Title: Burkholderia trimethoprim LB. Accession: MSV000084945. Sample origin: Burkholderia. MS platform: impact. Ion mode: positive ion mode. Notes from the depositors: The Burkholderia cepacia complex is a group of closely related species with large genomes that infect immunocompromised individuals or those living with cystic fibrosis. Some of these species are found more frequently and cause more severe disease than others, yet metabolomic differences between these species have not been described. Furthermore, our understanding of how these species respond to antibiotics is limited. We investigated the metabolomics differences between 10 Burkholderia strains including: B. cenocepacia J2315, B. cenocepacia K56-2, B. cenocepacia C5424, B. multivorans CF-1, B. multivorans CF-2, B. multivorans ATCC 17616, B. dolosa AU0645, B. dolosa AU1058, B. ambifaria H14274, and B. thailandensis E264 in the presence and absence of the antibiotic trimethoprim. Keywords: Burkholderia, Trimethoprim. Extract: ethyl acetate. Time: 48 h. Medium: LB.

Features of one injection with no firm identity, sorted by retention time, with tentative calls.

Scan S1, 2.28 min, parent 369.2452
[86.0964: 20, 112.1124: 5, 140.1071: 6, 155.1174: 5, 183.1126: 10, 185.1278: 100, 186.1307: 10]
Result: The ion at 185.1278 would be the monomer if this is a proton-bound dimer. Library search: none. No confident formula. By mass alone: 112.1124 C7H14N+, 86.0964 C5H12N+.

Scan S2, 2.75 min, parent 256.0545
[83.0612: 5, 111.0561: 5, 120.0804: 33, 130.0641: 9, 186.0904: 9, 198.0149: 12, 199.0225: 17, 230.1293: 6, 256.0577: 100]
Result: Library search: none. Tentative formulas, best first: C12H15ClNOS+, score 0.46; C13H10N3OS+, score 0.44.

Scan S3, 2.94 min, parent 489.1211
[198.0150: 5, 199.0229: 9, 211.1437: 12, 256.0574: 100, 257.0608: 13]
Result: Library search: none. Tentative formulas, best first: C18H26NaO14+, score 0.34; C24H27O7P2+, score 0.27.

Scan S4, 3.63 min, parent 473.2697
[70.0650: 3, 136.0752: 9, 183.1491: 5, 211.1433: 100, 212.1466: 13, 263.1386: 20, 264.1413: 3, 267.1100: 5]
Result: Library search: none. Tentative formulas, best first: C23H41N2O6S+, score 0.08.

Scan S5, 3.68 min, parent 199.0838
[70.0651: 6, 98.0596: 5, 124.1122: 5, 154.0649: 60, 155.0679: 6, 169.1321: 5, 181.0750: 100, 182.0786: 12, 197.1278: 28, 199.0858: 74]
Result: C12H11N2O+; most likely C12H10N2O as [M+H]+. No structure assigned. Estimated probability 0.85.
Possible structures for C12H10N2O [M+H]+ (probability): 4-Nitrosodiphenylamine, O=Nc1ccc(Nc2ccccc2)cc1 (0.23); none of these (0.77)
Peak assignments: m/z 154.0649 C11H8N+ loss of CH3NO; m/z 181.0750 C12H9N2+ loss of H2O; m/z 199.0858 precursor

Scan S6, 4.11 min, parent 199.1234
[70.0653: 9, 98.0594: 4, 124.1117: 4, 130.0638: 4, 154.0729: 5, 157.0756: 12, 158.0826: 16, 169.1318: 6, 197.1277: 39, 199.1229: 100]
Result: C13H15N2+; most likely C13H14N2 as [M+H]+. No structure assigned.

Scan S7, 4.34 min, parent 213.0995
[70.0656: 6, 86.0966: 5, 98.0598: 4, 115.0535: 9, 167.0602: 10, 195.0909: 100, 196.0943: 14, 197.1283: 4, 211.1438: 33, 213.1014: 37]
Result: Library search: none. No confident formula. By mass alone: 86.0966 C5H12N+, 70.0656 C4H8N+.

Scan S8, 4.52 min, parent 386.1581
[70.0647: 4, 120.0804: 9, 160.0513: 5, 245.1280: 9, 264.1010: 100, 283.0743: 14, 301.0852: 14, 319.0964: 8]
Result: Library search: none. Tentative formulas, best first: C19H25NNaO6+, score 0.10.

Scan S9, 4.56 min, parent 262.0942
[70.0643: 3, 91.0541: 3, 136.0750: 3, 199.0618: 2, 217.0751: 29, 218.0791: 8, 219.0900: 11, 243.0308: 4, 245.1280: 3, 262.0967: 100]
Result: C16H12N3O+; most likely C16H11N3O as [M+H]+. No structure assigned. Estimated probability 0.88.
Possible structures for C16H11N3O [M+H]+ (probability): 10H-indolo[3,2-b]quinoline-11-carboxamide, NC(=O)c1c2ccccc2nc2c1[nH]c1ccccc12 (0.49); 5-cyanobenzo[b][1]benzazepine-11-carboxamide, N#CC1=Cc2ccccc2N(C(N)=O)c2ccccc21 (0.03); none of these (0.48)
Peak assignments: m/z 91.0541 C7H7+ loss of C9H5N3O; m/z 217.0751 C15H9N2+ loss of CH3NO; m/z 219.0900 C15H11N2+ loss of HNCO; m/z 262.0967 precursor

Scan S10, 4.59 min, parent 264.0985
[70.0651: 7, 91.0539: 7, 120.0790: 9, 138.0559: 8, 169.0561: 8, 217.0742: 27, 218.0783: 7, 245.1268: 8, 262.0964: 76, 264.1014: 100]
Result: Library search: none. No confident formula. By mass alone: 138.0559 C7H8NO2+, 70.0651 C4H8N+.

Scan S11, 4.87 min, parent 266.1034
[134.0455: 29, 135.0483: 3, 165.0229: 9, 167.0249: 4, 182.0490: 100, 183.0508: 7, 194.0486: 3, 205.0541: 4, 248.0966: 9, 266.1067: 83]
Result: Likely CSc1nc(NCC=C(C)CO)c2[nH]cnc2n1 (C11H15N5OS, [M+H]+). Estimated probability 0.73.
Possible structures for C11H15N5OS [M+H]+ (probability): CSc1nc(NCC=C(C)CO)c2[nH]cnc2n1 (0.73); none of these (0.27)
Peak assignments: m/z 134.0455 C5H4N5+ loss of C6H12OS; m/z 165.0229 C6H5N4S+ (*c1nc(SC)nc2nc[nH]c12); m/z 182.0490 C6H8N5S+ (*Nc1nc(SC)nc2nc[nH]c12); m/z 248.0966 C11H14N5S+ loss of H2O; m/z 266.1067 precursor

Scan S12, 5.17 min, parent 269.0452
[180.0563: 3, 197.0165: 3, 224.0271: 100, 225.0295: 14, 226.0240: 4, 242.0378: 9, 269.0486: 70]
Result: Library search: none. Tentative formulas, best first: C15H10ClN2O+, score 0.31.

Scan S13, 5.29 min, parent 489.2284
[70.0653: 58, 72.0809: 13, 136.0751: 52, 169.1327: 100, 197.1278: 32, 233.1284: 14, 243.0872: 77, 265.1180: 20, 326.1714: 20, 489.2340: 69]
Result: Ion formula probably C19H33N6O9+. This spectrum alone may not be enough to confirm it. Estimated probability 0.63.
Peak assignments: m/z 70.0653 C4H8N+; m/z 72.0809 C4H10N+; m/z 136.0751 C8H10NO+; m/z 169.1327 C9H17N2O+; m/z 197.1278 C10H17N2O2+; m/z 233.1284 C13H17N2O2+; m/z 326.1714 C15H24N3O5+ loss of C4H9N3O4; m/z 489.2340 precursor

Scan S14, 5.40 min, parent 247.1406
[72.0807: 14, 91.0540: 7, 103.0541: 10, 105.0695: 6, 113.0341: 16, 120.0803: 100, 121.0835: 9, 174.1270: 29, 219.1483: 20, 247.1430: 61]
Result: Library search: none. No confident formula. By mass alone: 91.0540 C7H7+, 72.0807 C4H10N+.

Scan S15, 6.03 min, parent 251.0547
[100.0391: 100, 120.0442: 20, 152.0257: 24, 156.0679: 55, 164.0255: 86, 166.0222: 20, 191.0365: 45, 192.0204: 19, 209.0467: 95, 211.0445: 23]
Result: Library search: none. No confident formula. By mass alone: 100.0391 C4H6NO2+.
